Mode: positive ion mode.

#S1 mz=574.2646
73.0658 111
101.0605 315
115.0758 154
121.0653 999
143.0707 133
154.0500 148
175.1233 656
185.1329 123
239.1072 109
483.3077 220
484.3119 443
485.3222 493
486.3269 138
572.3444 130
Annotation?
Small ions: 101.0605 C5H9O2+, 73.0658 C4H9O+. No formula scored well. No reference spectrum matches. RT = 713 s

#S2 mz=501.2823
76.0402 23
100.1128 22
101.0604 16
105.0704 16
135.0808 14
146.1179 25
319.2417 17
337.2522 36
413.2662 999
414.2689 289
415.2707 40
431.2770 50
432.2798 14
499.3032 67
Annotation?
C27H42NaO7+; most likely C27H42O7 as [M+Na]+. No structure assigned. RT = 713 s.
Structure candidates for C27H42O7 [M+Na]+, most likely first: CC(=O)C(=O)OC1CCC2(C)C(C1)CC(O)C1C2CC(O)C2(C)C(C(C)CCC(=O)O)CCC12: 0.16; COC(=O)CCC(C)C1CCC2C3C(OC=O)CC4CC(O)CCC4(C)C3CC(OC=O)C12C: 0.04; something else: 0.80
Annotated peaks: 413.2662 = C24H38NaO4+; 431.2770 = C24H40NaO5+

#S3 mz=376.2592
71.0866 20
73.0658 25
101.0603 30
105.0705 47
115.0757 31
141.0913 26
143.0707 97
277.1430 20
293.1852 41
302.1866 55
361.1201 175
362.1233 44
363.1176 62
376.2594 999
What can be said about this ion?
C21H34N3O3+; most likely C21H33N3O3 as [M+H]+. No structure assigned. RT = 713 s.
Structure candidates for C21H33N3O3 [M+H]+, most likely first: CC(C)(C)C(=O)Nc1cc(NC(=O)C(C)(C)C)cc(NC(=O)C(C)(C)C)c1: 0.32; something else: 0.68
Annotated peaks: 71.0866 = C5H11+; 73.0658 = C4H9O+; 101.0603 = C5H9O2+; 105.0705 = C8H9+; 115.0757 = C6H11O2+; 141.0913 = C8H13O2+; 277.1430 = C14H19N3O3+•; 302.1866 = C17H24N3O2+; 376.2594 = precursor

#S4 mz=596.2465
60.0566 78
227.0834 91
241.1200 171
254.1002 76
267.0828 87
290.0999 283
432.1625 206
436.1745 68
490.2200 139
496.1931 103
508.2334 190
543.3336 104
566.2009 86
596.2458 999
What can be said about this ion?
Candidate ion formulas, none certain: C25H43NO13P+ (score 0.13, explains 95%). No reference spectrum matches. RT = 717 s

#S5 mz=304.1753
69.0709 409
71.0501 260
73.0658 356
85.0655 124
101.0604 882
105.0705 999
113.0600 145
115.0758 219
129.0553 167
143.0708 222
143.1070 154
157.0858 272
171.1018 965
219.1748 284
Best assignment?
C14H26NO6+; most likely C14H22O6 as [M+NH4]+. No structure assigned. RT = 720 s.
Annotated peaks: 69.0709 = C5H9+; 71.0501 = C4H7O+; 73.0658 = C4H9O+; 85.0655 = C5H9O+; 101.0604 = C5H9O2+; 105.0705 = C8H9+; 113.0600 = C6H9O2+; 115.0758 = C6H11O2+; 129.0553 = C6H9O3+; 143.1070 = C8H15O2+; 157.0858 = C8H13O3+; 171.1018 = C9H15O3+

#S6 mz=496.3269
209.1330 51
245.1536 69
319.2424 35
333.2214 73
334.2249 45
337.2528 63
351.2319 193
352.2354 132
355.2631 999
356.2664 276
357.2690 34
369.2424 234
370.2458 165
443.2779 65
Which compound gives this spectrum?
C27H46NO7+; most likely C27H42O7 as [M+NH4]+. No structure assigned. Class: Steroids and steroid derivatives. RT = 720 s.
Structure candidates for C27H42O7 [M+NH4]+, most likely first: CC(=O)C(=O)OC1CCC2(C)C(C1)CC(O)C1C2CC(O)C2(C)C(C(C)CCC(=O)O)CCC12: 0.16; something else: 0.84
Annotated peaks: 209.1330 = C16H17+; 245.1536 = C16H21O2+; 333.2214 = C24H29O+; 334.2249 = C16H32NO6+; 337.2528 = C24H33O+; 351.2319 = C24H31O2+; 352.2354 = C16H34NO7+; 355.2631 = C24H35O2+; 369.2424 = C24H33O3+

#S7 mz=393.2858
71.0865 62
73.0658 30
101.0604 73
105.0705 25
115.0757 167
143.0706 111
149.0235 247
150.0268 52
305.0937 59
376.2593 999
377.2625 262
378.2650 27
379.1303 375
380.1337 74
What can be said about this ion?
Tentative composition C21H37N4O3+. RT = 720 s.
Structure candidates for C21H33N3O3 [M+NH4]+, most likely first: CC(C)(C)C(=O)Nc1cc(NC(=O)C(C)(C)C)cc(NC(=O)C(C)(C)C)c1: 0.25; something else: 0.75
Annotated peaks: 71.0865 = C5H11+; 101.0604 = C5H9O2+; 115.0757 = C6H11O2+; 149.0235 = C8H5O3+; 376.2593 = C21H34N3O3+

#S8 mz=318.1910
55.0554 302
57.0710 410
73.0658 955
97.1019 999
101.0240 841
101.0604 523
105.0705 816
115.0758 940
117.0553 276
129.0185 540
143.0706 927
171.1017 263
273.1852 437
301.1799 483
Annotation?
C15H28NO6+; most likely C15H24O6 as [M+NH4]+. No structure assigned. RT = 723 s.
Annotated peaks: 55.0554 = C4H7+; 57.0710 = C4H9+; 73.0658 = C4H9O+; 97.1019 = C7H13+; 101.0240 = C4H5O3+; 101.0604 = C5H9O2+; 105.0705 = C8H9+; 115.0758 = C6H11O2+; 117.0553 = C5H9O3+; 129.0185 = C5H5O4+; 171.1017 = C9H15O3+

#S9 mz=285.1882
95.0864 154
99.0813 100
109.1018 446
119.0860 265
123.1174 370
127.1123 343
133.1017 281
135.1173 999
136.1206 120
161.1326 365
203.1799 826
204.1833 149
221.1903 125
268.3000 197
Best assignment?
Small ions: 135.1173 C10H15+, 123.1174 C9H15+, 109.1018 C8H13+, 99.0813 C6H11O+, 95.0864 C7H11+. Candidate ion formulas, none certain: C16H29O2S+ (score 0.24, explains 81%). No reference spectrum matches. RT = 726 s

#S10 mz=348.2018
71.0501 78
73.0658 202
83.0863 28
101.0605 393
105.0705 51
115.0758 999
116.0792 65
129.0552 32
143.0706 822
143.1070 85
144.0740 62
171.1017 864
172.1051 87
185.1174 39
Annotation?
C16H30NO7+; most likely C16H26O7 as [M+NH4]+. No structure assigned. RT = 726 s.
Annotated peaks: 71.0501 = C4H7O+; 73.0658 = C4H9O+; 101.0605 = C5H9O2+; 105.0705 = C8H9+; 115.0758 = C6H11O2+; 143.1070 = C8H15O2+; 171.1017 = C9H15O3+

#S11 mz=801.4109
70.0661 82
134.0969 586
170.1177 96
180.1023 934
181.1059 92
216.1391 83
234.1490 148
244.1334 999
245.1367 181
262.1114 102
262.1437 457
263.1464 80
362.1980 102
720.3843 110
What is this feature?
Small ions: 134.0969 C9H12N+, 70.0661 C4H8N+. No formula scored well. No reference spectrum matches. RT = 727 s

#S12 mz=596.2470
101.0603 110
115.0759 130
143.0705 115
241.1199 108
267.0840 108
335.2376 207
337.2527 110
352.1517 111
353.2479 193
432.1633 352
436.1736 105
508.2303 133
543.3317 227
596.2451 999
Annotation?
No formula scored well. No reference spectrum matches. RT = 728 s

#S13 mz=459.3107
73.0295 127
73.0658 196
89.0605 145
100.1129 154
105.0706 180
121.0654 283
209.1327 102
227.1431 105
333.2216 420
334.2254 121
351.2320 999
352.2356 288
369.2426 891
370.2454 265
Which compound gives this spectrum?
Tentative composition C28H43O5+. Much of the strong signal is not assigned to this ion. RT = 729 s

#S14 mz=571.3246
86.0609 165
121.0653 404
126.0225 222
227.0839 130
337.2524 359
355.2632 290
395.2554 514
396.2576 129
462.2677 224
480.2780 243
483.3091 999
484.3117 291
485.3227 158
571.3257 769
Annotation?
Tentative composition C31H48NaO8+. This ion alone may not settle the call. RT = 729 s.
Annotated peaks: 121.0653 = C8H9O+; 395.2554 = C24H36NaO3+; 483.3091 = C28H44NaO5+; 485.3227 = C28H46NaO5+; 571.3257 = precursor

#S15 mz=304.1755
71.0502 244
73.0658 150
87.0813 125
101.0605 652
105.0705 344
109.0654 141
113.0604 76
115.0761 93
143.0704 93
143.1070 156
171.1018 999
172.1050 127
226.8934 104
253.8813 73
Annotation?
C14H26NO6+; most likely C14H22O6 as [M+NH4]+. No structure assigned. RT = 730 s.
Annotated peaks: 71.0502 = C4H7O+; 73.0658 = C4H9O+; 87.0813 = C5H11O+; 101.0605 = C5H9O2+; 105.0705 = C8H9+; 109.0654 = C7H9O+; 113.0604 = C6H9O2+; 115.0761 = C6H11O2+; 143.1070 = C8H15O2+; 171.1018 = C9H15O3+

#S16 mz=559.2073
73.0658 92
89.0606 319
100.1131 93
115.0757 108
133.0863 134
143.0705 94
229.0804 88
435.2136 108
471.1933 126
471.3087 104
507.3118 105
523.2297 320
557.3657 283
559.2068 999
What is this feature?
Small ions: 100.1131 C6H14N+, 89.0606 C4H9O2+, 73.0658 C4H9O+. Often a marker: 89.0606 (polyethylene glycol unit); isomers are possible. No formula scored well. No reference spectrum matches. RT = 730 s

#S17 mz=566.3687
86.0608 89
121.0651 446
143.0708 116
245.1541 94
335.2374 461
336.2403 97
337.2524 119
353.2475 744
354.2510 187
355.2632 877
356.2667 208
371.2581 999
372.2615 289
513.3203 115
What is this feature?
C31H52NO8+; most likely C31H48O8 as [M+NH4]+. No structure assigned. RT = 730 s.
Structure candidates for C31H48O8 [M+NH4]+, most likely first: CC(CCC(=O)O)C1CCC2C3C(=O)CC4CC(OC(=O)CCCCCC(=O)O)CCC4(C)C3CC(O)C12C (in silico): 0.16; CC(=O)OC1CC2CC(=O)CC(O)C2(C)C2CC(OC(C)=O)C3(C)C(C(C)CCC(=O)OC(C)C)CCC3C12: 0.04; something else: 0.80
Annotated peaks: 121.0651 = C8H9O+; 245.1541 = C16H21O2+; 355.2632 = C24H35O2+; 371.2581 = C24H35O3+; 513.3203 = C31H45O6+

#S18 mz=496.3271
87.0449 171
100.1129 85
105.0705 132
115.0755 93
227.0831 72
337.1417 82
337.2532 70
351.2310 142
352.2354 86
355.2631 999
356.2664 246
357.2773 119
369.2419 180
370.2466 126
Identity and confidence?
C27H46NO7+; most likely C27H42O7 as [M+NH4]+. No structure assigned. Class: Steroids and steroid derivatives. RT = 731 s.
Structure candidates for C27H42O7 [M+NH4]+, most likely first: CC(=O)C(=O)OC1CCC2(C)C(C1)CC(O)C1C2CC(O)C2(C)C(C(C)CCC(=O)O)CCC12: 0.16; something else: 0.84
Annotated peaks: 87.0449 = C4H7O2+; 105.0705 = C8H9+; 115.0755 = C6H11O2+; 337.2532 = C24H33O+; 351.2310 = C24H31O2+; 352.2354 = C16H34NO7+; 355.2631 = C24H35O2+; 369.2419 = C24H33O3+

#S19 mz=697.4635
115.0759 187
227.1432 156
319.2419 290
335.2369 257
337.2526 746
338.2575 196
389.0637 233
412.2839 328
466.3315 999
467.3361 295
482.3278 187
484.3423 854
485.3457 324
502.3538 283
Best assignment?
No formula scored well. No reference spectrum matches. RT = 732 s

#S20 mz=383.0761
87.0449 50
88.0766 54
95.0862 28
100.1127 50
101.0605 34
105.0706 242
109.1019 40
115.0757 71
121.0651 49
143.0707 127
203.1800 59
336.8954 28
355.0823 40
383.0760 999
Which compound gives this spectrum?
Precursor loses CO to 355.0823. Small ions: 109.1019 C8H13+, 105.0706 C8H9+, 101.0605 C5H9O2+, 100.1127 C6H14N+, 95.0862 C7H11+, 88.0766 C4H10NO+, 87.0449 C4H7O2+. No formula scored well. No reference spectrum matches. RT = 732 s

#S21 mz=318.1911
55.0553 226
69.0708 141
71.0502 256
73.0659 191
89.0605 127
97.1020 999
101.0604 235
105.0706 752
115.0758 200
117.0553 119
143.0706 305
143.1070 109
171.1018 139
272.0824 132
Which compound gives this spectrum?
C15H28NO6+; most likely C15H24O6 as [M+NH4]+. No structure assigned. RT = 734 s.
Annotated peaks: 55.0553 = C4H7+; 69.0708 = C5H9+; 71.0502 = C4H7O+; 73.0659 = C4H9O+; 89.0605 = C4H9O2+; 97.1020 = C7H13+; 101.0604 = C5H9O2+; 105.0706 = C8H9+; 115.0758 = C6H11O2+; 117.0553 = C5H9O3+; 143.1070 = C8H15O2+; 171.1018 = C9H15O3+

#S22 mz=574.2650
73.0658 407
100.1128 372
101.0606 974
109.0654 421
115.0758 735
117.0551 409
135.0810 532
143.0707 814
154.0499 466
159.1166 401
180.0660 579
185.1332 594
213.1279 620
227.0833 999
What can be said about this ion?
C30H40NO10+; most likely C30H39NO10 as [M+H]+. No structure assigned. A better scan would help confirm this. RT = 735 s.
Annotated peaks: 73.0658 = C4H9O+; 100.1128 = C6H14N+; 101.0606 = C5H9O2+; 109.0654 = C7H9O+; 115.0758 = C6H11O2+; 117.0551 = C5H9O3+; 135.0810 = C9H11O+; 154.0499 = C7H8NO3+; 159.1166 = C12H15+; 180.0660 = C9H10NO3+; 185.1332 = C14H17+; 213.1279 = C15H17O+

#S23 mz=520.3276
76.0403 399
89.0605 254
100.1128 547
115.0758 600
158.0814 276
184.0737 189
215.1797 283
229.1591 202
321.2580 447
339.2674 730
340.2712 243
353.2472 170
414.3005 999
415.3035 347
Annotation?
C29H46NO7+; most likely C29H45NO7 as [M+H]+. No structure assigned. Class: Steroids and steroid derivatives. RT = 736 s.
Annotated peaks: 76.0403 = C2H6NO2+; 100.1128 = C6H14N+; 115.0758 = C6H11O2+; 158.0814 = C7H12NO3+; 184.0737 = C9H12O4+•; 215.1797 = C16H23+; 229.1591 = C16H21O+; 321.2580 = C24H33+; 339.2674 = C24H35O+; 353.2472 = C24H33O2+; 414.3005 = C26H40NO3+

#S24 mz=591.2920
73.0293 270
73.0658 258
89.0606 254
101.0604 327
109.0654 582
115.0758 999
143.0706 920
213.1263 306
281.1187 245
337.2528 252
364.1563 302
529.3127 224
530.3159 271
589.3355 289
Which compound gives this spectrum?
Tentative composition C30H43N2O10+. This ion alone may not settle the call. RT = 736 s.
Annotated peaks: 73.0293 = C3H5O2+; 73.0658 = C4H9O+; 89.0606 = C4H9O2+; 101.0604 = C5H9O2+; 109.0654 = C7H9O+; 115.0758 = C6H11O2+; 281.1187 = C18H17O3+; 337.2528 = C24H33O+

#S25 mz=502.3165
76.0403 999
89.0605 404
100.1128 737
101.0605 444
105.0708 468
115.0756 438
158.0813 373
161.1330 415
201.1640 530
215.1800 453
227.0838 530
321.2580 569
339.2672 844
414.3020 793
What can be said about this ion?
Tentative composition C29H44NO6+. This ion alone may not settle the call. RT = 736 s.
Annotated peaks: 76.0403 = C2H6NO2+; 100.1128 = C6H14N+; 101.0605 = C5H9O2+; 105.0708 = C8H9+; 115.0756 = C6H11O2+; 158.0813 = C7H12NO3+; 161.1330 = C12H17+; 201.1640 = C15H21+; 215.1800 = C16H23+; 321.2580 = C24H33+; 414.3020 = C26H40NO3+

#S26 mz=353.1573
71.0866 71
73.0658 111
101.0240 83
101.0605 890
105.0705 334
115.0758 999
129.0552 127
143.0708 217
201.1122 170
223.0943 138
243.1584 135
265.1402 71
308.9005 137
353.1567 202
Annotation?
Tentative composition C16H26NaO7+. RT = 736 s.
Annotated peaks: 71.0866 = C5H11+; 73.0658 = C4H9O+; 101.0240 = C4H5O3+; 101.0605 = C5H9O2+; 105.0705 = C8H9+; 115.0758 = C6H11O2+; 129.0552 = C6H9O3+; 201.1122 = C10H17O4+; 223.0943 = C10H16NaO4+; 353.1567 = precursor

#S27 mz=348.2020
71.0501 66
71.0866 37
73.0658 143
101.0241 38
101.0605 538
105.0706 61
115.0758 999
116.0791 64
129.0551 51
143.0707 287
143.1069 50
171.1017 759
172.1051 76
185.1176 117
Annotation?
C16H30NO7+; most likely C16H26O7 as [M+NH4]+. No structure assigned. RT = 737 s.
Annotated peaks: 71.0501 = C4H7O+; 73.0658 = C4H9O+; 101.0605 = C5H9O2+; 105.0706 = C8H9+; 115.0758 = C6H11O2+; 129.0551 = C6H9O3+; 143.1069 = C8H15O2+; 171.1017 = C9H15O3+; 185.1176 = C10H17O3+

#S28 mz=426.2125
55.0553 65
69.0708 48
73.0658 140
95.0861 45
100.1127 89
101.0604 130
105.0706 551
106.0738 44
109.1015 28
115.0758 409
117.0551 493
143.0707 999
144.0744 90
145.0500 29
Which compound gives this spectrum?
Tentative composition C21H32NO8+. RT = 737 s.
Annotated peaks: 55.0553 = C4H7+; 69.0708 = C5H9+; 73.0658 = C4H9O+; 95.0861 = C7H11+; 100.1127 = C6H14N+; 101.0604 = C5H9O2+; 105.0706 = C8H9+; 115.0758 = C6H11O2+; 117.0551 = C5H9O3+

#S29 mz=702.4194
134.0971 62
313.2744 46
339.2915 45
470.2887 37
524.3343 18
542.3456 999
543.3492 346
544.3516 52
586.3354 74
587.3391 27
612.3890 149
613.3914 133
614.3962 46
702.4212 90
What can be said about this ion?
Small ions: 134.0971 C9H12N+. Candidate ion formulas, none certain: C37H61NNaO10+ (score 0.23, explains 100%). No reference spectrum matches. RT = 738 s

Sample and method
Organism or sample type: Fusarium fujikuroi
Acquired on: Q Exactive
Treatment: conditioned medium of R. solanacearum ΔrmyA mutant (no ralsolamycin)
Medium: high-nitrogen ICI medium (60 mM NH4NO3)
Material: culture extract
Study: Fusarium
